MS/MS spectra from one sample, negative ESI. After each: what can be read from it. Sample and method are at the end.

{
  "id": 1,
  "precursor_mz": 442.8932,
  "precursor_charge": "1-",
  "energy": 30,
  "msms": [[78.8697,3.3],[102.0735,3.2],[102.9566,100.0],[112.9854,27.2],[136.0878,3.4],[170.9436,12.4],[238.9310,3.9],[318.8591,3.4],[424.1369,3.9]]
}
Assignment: Reads as inorganic or metal-containing ion. RT 7.4 min.

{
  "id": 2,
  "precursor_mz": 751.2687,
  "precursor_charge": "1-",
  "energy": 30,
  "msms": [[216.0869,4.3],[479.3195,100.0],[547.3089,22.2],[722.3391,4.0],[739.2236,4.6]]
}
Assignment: Tentative composition C34H39N8O12-. RT 7.4 min.

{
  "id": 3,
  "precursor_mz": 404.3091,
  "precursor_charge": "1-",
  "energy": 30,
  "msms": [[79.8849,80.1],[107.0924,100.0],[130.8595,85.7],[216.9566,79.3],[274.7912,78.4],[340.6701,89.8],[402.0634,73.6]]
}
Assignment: Tentative composition C22H43O6-. The selected precursor is its M+1 isotope peak. RT 7.4 min.

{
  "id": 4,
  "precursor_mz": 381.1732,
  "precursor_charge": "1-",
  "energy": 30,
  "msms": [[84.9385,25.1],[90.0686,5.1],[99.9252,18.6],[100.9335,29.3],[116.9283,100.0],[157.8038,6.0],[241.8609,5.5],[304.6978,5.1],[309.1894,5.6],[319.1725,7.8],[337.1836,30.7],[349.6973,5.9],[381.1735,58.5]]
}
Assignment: Likely chromium adduct ion: CrC18H33O5-. RT 7.4 min.

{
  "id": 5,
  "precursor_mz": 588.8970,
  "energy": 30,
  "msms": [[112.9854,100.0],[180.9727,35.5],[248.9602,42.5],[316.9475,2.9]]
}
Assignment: Reads as inorganic or metal-containing ion. RT 7.4 min.

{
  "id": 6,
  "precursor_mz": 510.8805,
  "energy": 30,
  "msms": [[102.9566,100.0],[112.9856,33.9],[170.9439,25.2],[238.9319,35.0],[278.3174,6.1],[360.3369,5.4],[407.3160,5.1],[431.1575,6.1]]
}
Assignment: Reads as inorganic or metal-containing ion. RT 7.4 min.

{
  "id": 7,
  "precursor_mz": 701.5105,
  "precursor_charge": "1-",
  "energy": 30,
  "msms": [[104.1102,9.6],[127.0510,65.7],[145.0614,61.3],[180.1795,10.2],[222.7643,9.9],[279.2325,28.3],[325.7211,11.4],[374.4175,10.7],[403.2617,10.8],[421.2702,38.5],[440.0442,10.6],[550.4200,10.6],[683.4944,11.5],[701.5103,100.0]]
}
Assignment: Main product ions: 145.0614 C5H9N2O3-, 127.0510 C5H7N2O2-. Tentative composition C41H69N2O7-. RT 7.4 min.

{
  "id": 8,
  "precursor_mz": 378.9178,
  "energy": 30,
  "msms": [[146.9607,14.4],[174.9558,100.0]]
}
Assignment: Reads as inorganic or metal-containing ion. RT 7.4 min.

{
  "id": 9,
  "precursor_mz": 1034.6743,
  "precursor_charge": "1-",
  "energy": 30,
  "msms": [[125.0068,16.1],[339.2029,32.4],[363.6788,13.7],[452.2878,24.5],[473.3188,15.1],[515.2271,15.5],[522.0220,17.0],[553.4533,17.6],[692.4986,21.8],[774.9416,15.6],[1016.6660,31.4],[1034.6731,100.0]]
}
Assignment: Losses from the precursor: H2O to 1016.6660. Tentatively Surfactin C, CC(C)CCCCCCCCCC1CC(O)=NC(CCC(=O)O)C(O)=NC(CC(C)C)C(O)=NC(CC(C)C)C(O)=NC(C(C)C)C(O)=NC(CC(=O)O)C(O)=NC(CC(C)C)C(O)=NC(CC(C)C)C(=O)O1 or a related isomer (C53H93N7O13, [M-H]-). Class: Peptidomimetics. RT 7.4 min.
Ranked candidates for C53H93N7O13 [M-H]-: Surfactin C, CC(C)CCCCCCCCCC1CC(O)=NC(CCC(=O)O)C(O)=NC(CC(C)C)C(O)=NC(CC(C)C)C(O)=NC(C(C)C)C(O)=NC(CC(=O)O)C(O)=NC(CC(C)C)C(O)=NC(CC(C)C)C(=O)O1: 0.61; CCC(C)CCCCCCCCC1CC(O)=NC(CCC(=O)O)C(O)=NC(CC(C)C)C(O)=NC(CC(C)C)C(O)=NC(C(C)C)C(O)=NC(CC(=O)O)C(O)=NC(CC(C)C)C(O)=NC(CC(C)C)C(=O)O1: 0.06; [Ile7]-surfactin, CCC(C)C1NC(=O)C(CC(C)C)NC(=O)C(CC(=O)O)NC(=O)C(C(C)C)NC(=O)C(CC(C)C)NC(=O)C(CC(C)C)NC(=O)C(CCC(=O)O)NC(=O)CC(CCCCCCCCCC(C)C)OC1=O: 0.04; Gageopeptin A, CCC(C)CC(C)CCCCCCCCC1CC(=O)NC(CCC(=O)O)C(=O)NC(C(C)C)C(=O)NC(CC(C)C)C(=O)NC(C)C(=O)NC(CC(=O)O)C(=O)NC(CC(C)C)C(=O)NC(CC(C)C)C(=O)O1: 0.04; Anteiso-C15 Ile2,7 surfactin, CCC(C)CCCCCCCCC1CC(=O)NC(CCC(=O)O)C(=O)NC(C(C)CC)C(=O)NC(CC(C)C)C(=O)NC(C(C)C)C(=O)NC(CC(=O)O)C(=O)NC(CC(C)C)C(=O)NC(C(C)CC)C(=O)O1: 0.03; not listed: 0.22

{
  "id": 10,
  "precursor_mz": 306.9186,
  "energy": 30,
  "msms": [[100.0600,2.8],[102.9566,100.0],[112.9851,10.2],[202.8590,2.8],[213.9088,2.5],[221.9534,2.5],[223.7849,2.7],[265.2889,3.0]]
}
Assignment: Reads as inorganic or metal-containing ion. RT 7.4 min.

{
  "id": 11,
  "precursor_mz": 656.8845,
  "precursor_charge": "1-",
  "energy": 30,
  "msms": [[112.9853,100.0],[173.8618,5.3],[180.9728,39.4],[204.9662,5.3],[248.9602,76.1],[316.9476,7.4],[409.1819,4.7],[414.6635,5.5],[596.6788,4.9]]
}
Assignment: Reads as inorganic or metal-containing ion. RT 7.4 min.

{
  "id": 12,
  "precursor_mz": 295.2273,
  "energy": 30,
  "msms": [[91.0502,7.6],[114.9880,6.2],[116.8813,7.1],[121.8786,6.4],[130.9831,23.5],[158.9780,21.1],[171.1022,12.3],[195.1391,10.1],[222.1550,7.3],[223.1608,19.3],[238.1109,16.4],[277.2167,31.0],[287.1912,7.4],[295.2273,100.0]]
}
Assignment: Losses from the precursor: H2O to 277.2167. Composition C18H31O3-; not identified further. RT 7.4 min.

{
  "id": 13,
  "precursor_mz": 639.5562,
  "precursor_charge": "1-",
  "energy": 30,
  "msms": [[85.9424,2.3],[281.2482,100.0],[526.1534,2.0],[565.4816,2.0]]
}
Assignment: Tentative composition C39H75O6-. RT 7.4 min.

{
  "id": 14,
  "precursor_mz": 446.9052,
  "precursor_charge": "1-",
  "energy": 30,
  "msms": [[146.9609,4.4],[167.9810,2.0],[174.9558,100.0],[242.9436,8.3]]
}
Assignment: Reads as inorganic or metal-containing ion. This scan alone may not settle the call. RT 7.4 min.

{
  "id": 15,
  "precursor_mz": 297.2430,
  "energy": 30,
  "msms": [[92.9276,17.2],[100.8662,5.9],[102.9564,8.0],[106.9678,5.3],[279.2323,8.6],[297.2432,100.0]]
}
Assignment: Losses from the precursor: H2O to 279.2323. Tentative composition C18H33O3-. RT 7.4 min.

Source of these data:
Sample origin: Helicoverpa armigera
MS platform: Thermo Fusion Tribrid Orbitrap
Time: early response (0.5-6 h)
Material: whole larvae
Method: negative mode
Treatment: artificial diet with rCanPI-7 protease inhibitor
Medium: artificial diet
Sample metadata: sample source: Early
Project: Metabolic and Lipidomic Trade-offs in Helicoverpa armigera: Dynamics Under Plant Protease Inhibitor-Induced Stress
